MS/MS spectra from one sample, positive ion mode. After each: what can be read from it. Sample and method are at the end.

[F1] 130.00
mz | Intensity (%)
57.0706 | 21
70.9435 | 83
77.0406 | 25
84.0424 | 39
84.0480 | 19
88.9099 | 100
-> Likely inorganic or metal-containing ion. Eluted at 4.8 min.

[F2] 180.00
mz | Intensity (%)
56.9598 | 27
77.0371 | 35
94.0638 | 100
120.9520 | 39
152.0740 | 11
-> Likely inorganic or metal-containing ion. This scan alone may not settle the call. Eluted at 4.8 min.

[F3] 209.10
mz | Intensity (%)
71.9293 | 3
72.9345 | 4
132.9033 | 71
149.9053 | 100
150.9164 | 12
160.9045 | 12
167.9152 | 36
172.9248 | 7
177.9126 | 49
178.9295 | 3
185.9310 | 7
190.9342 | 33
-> Likely inorganic or metal-containing ion. Eluted at 4.8 min.

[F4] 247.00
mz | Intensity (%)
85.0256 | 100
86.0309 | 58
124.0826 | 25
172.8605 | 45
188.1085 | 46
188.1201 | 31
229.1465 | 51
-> Likely inorganic or metal-containing ion. This scan alone may not settle the call. Eluted at 4.8 min.

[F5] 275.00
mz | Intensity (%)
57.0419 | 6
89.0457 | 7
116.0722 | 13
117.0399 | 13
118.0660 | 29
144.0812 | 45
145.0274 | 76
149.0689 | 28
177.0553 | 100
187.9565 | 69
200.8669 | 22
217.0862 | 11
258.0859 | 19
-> Likely inorganic or metal-containing ion. This scan alone may not settle the call. Eluted at 4.8 min.

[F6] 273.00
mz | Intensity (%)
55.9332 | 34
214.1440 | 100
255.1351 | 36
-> Likely inorganic or metal-containing ion. This scan alone may not settle the call. Eluted at 4.8 min.

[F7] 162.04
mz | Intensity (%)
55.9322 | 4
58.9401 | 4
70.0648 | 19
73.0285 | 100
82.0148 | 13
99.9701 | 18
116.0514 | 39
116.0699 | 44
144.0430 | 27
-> Fragments with one fitting formula: 73.0285 C3H5O2+. Eluted at 4.8 min.

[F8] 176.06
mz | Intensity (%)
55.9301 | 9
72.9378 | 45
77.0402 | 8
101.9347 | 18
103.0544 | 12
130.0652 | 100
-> Likely inorganic or metal-containing ion. This scan alone may not settle the call. Eluted at 4.8 min.

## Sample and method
Species: Mus musculus
Acquired on: ABI Sciex 5600 TripleTOF
Genotype: Ahr knockout (Ahr-/-)
Treatment: none (chow diet)
Material: serum
Sample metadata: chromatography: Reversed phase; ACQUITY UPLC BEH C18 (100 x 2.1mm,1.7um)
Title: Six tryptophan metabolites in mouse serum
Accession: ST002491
